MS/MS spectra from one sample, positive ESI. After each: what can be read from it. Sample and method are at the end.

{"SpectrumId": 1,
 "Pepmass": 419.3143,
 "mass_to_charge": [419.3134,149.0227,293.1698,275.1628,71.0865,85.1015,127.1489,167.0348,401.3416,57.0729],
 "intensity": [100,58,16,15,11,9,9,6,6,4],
 "ann": ["C26H43O4+ (precursor)","C8H5O3+","","C17H23O3+","C5H11+","C6H13+","C9H19+","C8H7O4+","",""]}
Annotation: Likely Diisononyl phthalate, CC(C)CCCCCCOC(=O)c1ccccc1C(=O)OCCCCCCC(C)C or a close isomer (C26H42O4, [M+H]+). Likely class: Benzene and substituted derivatives. Estimated probability 0.75. RT = 230 s.
Chance of each structure for C26H42O4 [M+H]+: Diisononyl phthalate, CC(C)CCCCCCOC(=O)c1ccccc1C(=O)OCCCCCCC(C)C (75%) | Bis(3,5,5-trimethylhexyl) phthalate, CC(CCOC(=O)c1ccccc1C(=O)OCCC(C)CC(C)(C)C)CC(C)(C)C (8%) | something else (17%)

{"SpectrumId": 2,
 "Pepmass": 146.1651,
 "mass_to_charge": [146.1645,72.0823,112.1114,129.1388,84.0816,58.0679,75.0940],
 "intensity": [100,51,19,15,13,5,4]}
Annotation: Tentative composition C7H20N3+. This spectrum alone may not be enough to confirm it. RT = 206 s

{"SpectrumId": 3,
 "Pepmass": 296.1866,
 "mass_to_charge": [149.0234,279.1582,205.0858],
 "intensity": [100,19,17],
 "ann": ["C8H5O3+","C16H23O4+ loss of NH3",""]}
Annotation: Likely Dibutyl phthalate, CCCCOC(=O)c1ccccc1C(=O)OCCCC or a close isomer (C16H22O4, [M+NH4]+). Likely class: Benzene and substituted derivatives. Estimated probability 0.90. RT = 190 s.
Chance of each structure for C16H22O4 [M+NH4]+: Dibutyl phthalate, CCCCOC(=O)c1ccccc1C(=O)OCCCC (45%) | Diisobutyl phthalate, CC(C)COC(=O)c1ccccc1C(=O)OCC(C)C (3%) | something else (52%)

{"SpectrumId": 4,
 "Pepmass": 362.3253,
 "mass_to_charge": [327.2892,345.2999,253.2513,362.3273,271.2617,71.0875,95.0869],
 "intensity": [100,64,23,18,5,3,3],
 "ann": ["C20H39O3+ loss of H2O + NH3","C20H41O4+ loss of NH3","C17H33O+","C20H44NO4+ (precursor)","C17H35O2+ loss of C3H9NO2","",""]}
Annotation: Likely the lipid MG 17:0 (C20H40O4, [M+NH4]+). Estimated probability 0.83. RT = 186 s

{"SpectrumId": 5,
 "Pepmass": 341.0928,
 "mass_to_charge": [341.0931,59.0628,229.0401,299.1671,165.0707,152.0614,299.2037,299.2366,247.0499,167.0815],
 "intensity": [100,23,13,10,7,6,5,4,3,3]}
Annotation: Ion C19H18O4P+, likely [M+H]+ of C19H17O4P; structure open. RT = 183 s

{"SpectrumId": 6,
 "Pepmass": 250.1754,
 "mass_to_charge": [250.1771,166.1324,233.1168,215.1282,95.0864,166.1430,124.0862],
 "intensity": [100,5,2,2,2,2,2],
 "ann": ["C13H25NNaO2+ (precursor)","","","","C7H11+","",""]}
Annotation: Tentatively 13-aminotridec-8-enoic acid, NCCCCC=CCCCCCCC(=O)O or a related isomer (C13H25NO2, [M+Na]+). Another ion of the same compound would help confirm this. Estimated probability 0.57. RT = 196 s

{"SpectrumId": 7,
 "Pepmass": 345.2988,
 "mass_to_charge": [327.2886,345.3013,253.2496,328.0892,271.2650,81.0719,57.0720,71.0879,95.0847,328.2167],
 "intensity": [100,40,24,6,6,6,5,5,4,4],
 "ann": ["C20H39O3+ loss of H2O","C20H41O4+ (precursor)","","","","","","","C7H11+",""]}
Annotation: Tentatively the lipid MG 17:0 (C20H40O4, [M+H]+). This scan alone may not settle the call. Estimated probability 0.57. RT = 186 s

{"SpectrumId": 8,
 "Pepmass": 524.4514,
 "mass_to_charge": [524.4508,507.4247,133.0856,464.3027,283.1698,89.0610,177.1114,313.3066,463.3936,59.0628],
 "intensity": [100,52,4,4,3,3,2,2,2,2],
 "ann": ["C28H62NO7+ (precursor)","C28H59O7+ loss of NH3","","","","","","","",""]}
Annotation: Tentatively CCCCCCCCCCCCCCCCOCCOCCOCCOCCOCCOCCO or a related isomer (C28H58O7, [M+NH4]+). Likely class: Organooxygen compounds. Estimated probability 0.53. RT = 211 s.
Chance of each structure for C28H58O7 [M+NH4]+: CCCCCCCCCCCCCCCCOCCOCCOCCOCCOCCOCCO (53%) | something else (47%)

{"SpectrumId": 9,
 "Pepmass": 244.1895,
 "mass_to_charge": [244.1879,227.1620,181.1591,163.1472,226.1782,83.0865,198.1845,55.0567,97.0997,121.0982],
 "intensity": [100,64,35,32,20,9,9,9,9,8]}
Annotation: Mass differences fit H2O to 226.1782, CH2O2 to 198.1845. Formula: undetermined. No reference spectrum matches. RT = 196 s

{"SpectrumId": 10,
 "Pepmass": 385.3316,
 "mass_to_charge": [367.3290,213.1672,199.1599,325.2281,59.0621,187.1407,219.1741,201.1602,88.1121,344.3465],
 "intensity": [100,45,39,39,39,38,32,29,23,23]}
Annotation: Low-mass fragments fit 88.1121 C5H14N+. Formula: undetermined. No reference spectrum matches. RT = 207 s

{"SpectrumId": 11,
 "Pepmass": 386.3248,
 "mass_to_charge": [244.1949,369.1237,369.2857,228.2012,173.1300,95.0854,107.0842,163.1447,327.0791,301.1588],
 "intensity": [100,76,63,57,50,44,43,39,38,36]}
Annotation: Tentative composition C22H44NO4+. RT = 183 s

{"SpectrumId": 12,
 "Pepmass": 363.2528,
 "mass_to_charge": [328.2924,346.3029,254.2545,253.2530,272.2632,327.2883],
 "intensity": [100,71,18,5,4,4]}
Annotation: Tentative composition C22H35O4+. Some main peaks are unassigned, so the spectrum may be mixed. RT = 189 s

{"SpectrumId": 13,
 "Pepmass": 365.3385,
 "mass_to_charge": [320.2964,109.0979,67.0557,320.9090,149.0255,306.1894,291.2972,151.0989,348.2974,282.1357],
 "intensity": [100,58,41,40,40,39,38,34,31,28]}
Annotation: Tentative composition C24H45O2+. This scan alone may not settle the call. RT = 216 s

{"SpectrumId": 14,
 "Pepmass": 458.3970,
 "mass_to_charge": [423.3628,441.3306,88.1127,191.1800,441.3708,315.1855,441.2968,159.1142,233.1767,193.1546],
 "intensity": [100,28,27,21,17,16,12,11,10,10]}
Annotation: Mass differences fit NH3 to 441.3708. Candidate ion formulas, none certain: C30H52NO2+ (score 0.75, explains 52%). If right, neutral C30H51NO2, [M+H]+. Assuming C30H52NO2+: peaks explained: 441.3708 C30H49O2+, 423.3628 C30H47O+, 191.1800 C14H23+, 88.1127 C5H14N+. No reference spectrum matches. RT = 225 s

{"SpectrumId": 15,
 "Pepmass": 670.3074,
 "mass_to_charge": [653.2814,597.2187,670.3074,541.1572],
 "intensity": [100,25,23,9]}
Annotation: Mass differences fit NH3 to 653.2814. Candidate ion formulas, none certain: C32H48NO14+ (score 0.58, explains 100%). If right, neutral C32H44O14, [M+NH4]+. Assuming C32H48NO14+: main product ions: 653.2814 C32H45O14+, 597.2187 C28H37O14+, 541.1572 C24H29O14+. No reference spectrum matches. RT = 220 s

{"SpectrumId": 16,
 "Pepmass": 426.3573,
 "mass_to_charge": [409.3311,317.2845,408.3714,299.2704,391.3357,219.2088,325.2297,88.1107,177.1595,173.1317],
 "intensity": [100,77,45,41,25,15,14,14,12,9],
 "ann": ["C25H45O4+ loss of NH3","C22H37O+","","","","","","","","C13H17+"]}
Annotation: Tentative composition C25H48NO4+. Estimated probability 0.89. RT = 212 s

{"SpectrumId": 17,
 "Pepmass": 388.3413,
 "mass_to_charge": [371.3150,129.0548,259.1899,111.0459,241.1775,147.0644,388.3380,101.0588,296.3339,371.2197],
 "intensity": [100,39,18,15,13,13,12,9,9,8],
 "ann": ["C22H43O4+ loss of NH3","C6H9O3+","C14H27O4+ (piece *OC(=O)CCCCC(=O)OCC(CC)CCCC)","","","C6H11O4+","C22H46NO4+ (precursor)","C5H9O2+","",""]}
Annotation: Likely Di(2-ethylhexyl) adipate, CCCCC(CC)COC(=O)CCCCC(=O)OCC(CC)CCCC (C22H42O4, [M+NH4]+). Likely class: Fatty Acyls. Estimated probability 0.84. RT = 184 s.
Chance of each structure for C22H42O4 [M+NH4]+: Di(2-ethylhexyl) adipate, CCCCC(CC)COC(=O)CCCCC(=O)OCC(CC)CCCC (84%) | Dioctyl adipate, CCCCCCCCOC(=O)CCCCC(=O)OCCCCCCCC (7%) | something else (9%)

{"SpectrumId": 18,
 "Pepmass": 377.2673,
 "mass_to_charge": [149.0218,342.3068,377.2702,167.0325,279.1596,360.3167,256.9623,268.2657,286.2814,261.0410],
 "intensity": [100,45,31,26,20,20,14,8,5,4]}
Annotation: Tentative composition C23H37O4+. This scan alone may not settle the call. RT = 219 s

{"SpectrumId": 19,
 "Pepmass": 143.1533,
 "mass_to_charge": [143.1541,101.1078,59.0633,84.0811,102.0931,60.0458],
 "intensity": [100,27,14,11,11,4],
 "ann": ["C8H19N2+ (precursor)","C5H13N2+ loss of C3H6","","C5H10N+ loss of C3H9N","",""]}
Annotation: Ion C8H19N2+, likely [M+H]+ of C8H18N2; structure open. Likely class: Organonitrogen compounds. Estimated probability 0.87. RT = 206 s.
Chance of each structure for C8H18N2 [M+H]+: N,N'-di(propan-2-yl)ethene-1,2-diamine, CC(C)NC=CNC(C)C (6%) | N,N'-di(propan-2-yl)ethanimidamide, CC(=NC(C)C)NC(C)C (6%) | something else (88%)

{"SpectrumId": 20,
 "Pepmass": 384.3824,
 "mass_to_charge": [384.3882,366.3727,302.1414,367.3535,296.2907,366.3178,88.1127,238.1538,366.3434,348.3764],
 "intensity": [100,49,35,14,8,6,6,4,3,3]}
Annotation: Composition C24H50NO2+; not identified further. RT = 230 s

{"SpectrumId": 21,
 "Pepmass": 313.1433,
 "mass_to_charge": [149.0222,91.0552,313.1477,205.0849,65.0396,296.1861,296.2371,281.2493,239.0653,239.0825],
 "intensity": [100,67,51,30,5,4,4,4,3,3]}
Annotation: Candidate ion formulas, none certain: C19H21O4+ (score 0.91, explains 53%). If right, neutral C19H20O4, [M+H]+. Assuming C19H21O4+: peaks explained: 205.0849 C12H13O3+, 149.0222 C8H5O3+, 91.0552 C7H7+, 65.0396 C5H5+. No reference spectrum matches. RT = 188 s

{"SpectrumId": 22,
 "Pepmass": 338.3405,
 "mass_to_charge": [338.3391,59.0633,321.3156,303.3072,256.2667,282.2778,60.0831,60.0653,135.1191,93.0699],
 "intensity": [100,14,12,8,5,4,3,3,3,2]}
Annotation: Composition C22H44NO+; not identified further. RT = 202 s

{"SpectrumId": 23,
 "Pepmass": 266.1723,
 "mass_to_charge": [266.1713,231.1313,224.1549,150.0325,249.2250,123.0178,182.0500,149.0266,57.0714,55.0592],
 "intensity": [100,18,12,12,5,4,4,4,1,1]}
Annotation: Composition C13H25NNaO3+; not identified further. Another ion of the same compound would help confirm this. RT = 196 s

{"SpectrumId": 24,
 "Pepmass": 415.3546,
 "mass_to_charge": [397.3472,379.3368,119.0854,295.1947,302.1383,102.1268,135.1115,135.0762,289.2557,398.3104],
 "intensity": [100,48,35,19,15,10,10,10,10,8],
 "ann": ["C28H45O+ loss of H2O","C28H43+ loss of 2 H2O","C9H11+","","","","","","",""]}
Annotation: Tentative composition C28H47O2+. Estimated probability 0.56. RT = 222 s

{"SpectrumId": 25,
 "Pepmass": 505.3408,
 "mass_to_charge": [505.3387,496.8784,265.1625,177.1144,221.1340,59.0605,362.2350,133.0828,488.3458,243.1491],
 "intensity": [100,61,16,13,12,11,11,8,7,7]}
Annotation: Low-mass fragments fit 59.0605 C2H7N2+. Formula: undetermined. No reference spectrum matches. RT = 223 s

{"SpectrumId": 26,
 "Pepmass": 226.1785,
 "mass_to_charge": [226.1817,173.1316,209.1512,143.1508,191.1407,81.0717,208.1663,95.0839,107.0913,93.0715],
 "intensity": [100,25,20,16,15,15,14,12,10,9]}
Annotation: Composition C13H24NO2+; not identified further. This scan alone may not settle the call. RT = 196 s

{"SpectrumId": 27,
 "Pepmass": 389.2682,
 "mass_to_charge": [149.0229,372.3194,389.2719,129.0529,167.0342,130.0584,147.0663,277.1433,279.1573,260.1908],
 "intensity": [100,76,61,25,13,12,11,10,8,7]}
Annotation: Formula: undetermined. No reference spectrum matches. RT = 215 s

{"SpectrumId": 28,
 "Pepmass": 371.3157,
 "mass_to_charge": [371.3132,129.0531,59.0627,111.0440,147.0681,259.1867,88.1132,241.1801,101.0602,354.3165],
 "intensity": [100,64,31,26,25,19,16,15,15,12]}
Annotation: Composition C22H43O4+; not identified further. This scan alone may not settle the call. RT = 202 s

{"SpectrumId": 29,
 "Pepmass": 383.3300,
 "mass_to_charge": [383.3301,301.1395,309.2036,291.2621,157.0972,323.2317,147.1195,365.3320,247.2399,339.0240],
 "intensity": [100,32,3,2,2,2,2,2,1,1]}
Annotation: Tentative composition C27H43O+. This spectrum alone may not be enough to confirm it. RT = 187 s

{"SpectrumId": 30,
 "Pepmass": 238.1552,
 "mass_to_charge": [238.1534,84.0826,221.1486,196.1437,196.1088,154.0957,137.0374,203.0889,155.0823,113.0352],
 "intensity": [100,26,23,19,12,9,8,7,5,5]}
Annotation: Mass differences fit C3H6 to 196.1088. Formula: undetermined. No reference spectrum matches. RT = 204 s

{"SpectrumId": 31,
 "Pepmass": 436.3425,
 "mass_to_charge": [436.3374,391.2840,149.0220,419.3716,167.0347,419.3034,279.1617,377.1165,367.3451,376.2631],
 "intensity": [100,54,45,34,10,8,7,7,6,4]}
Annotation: Mass differences fit C2H7N to 391.2840. Formula: undetermined. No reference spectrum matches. RT = 220 s

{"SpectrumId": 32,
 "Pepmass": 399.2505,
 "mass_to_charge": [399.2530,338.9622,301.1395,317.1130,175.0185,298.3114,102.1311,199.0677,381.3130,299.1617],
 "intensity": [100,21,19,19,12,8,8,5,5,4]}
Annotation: Tentative composition C23H36NaO4+. RT = 217 s

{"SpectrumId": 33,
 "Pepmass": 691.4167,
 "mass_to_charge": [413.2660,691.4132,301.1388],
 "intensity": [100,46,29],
 "ann": ["","C40H60NaO8+ (precursor)","C16H22NaO4+"]}
Annotation: Tentative composition C40H60NaO8+. Estimated probability 0.65. RT = 187 s

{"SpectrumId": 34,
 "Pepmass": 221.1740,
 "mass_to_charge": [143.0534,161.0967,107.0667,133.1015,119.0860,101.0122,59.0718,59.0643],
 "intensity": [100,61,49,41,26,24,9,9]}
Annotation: Formula: undetermined. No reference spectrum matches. RT = 195 s

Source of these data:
Organism or sample type: Homo sapiens
Time: 24 hours
Material: cells
Strain: HuH-7_Lok
Medium: delipidated serum DMEM
Treatment: BSA-oleic acid
Method: positive mode QTOF
Genotype: TM6SF2 E167K overexpression
Dose: 200 uM
Data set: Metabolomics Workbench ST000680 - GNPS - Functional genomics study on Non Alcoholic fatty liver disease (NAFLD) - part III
Tags: Metabolomics Workbench, ST000680, MS analysis
MassIVE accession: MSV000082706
